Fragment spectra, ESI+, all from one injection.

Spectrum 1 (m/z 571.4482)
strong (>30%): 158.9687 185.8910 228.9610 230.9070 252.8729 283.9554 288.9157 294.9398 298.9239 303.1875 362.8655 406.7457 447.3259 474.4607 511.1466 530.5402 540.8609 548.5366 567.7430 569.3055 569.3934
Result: Ion formula probably C35H64KO3+. This ion alone may not settle the call. Retention time: 565 s.

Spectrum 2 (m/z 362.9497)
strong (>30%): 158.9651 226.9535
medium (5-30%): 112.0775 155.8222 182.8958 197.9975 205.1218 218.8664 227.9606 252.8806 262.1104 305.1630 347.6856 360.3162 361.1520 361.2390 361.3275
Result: Reads as inorganic or metal-containing ion. Retention time: 647 s.

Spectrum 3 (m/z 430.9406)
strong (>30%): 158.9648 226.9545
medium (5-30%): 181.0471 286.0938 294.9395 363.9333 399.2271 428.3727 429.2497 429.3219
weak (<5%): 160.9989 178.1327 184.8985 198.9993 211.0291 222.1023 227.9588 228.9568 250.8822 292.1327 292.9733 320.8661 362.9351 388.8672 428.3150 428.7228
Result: Reads as inorganic or metal-containing ion. Retention time: 650 s.

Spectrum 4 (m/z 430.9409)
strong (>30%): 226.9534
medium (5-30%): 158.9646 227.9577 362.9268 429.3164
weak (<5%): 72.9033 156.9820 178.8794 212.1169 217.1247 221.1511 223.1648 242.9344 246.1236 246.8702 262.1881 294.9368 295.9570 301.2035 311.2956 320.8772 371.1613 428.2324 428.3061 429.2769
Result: Reads as inorganic or metal-containing ion. Retention time: 651 s.

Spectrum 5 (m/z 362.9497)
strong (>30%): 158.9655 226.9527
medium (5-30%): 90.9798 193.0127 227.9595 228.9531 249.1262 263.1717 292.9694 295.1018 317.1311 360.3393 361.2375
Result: Reads as inorganic or metal-containing ion. Retention time: 711 s.

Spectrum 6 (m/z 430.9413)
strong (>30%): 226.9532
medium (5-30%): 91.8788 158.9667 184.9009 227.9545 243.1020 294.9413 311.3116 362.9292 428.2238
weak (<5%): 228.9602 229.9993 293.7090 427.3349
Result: Reads as inorganic or metal-containing ion. Retention time: 714 s.

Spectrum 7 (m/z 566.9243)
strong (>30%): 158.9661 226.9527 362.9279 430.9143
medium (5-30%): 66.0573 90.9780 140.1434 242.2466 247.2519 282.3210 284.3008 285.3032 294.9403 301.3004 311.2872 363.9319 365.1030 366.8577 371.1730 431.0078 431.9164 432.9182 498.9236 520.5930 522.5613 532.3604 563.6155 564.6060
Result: Reads as inorganic or metal-containing ion. Retention time: 721 s.

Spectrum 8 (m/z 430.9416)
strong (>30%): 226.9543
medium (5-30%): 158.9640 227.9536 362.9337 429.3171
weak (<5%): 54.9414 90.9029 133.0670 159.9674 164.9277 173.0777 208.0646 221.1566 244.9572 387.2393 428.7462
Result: Reads as inorganic or metal-containing ion. Retention time: 745 s.

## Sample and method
Species: Cyanobacteria
Instrument: maXis
Preparation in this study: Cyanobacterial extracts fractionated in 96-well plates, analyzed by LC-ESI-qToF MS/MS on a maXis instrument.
Method: LC-ESI-qToF MS/MS, maXis
Dataset: Cyanobacteria
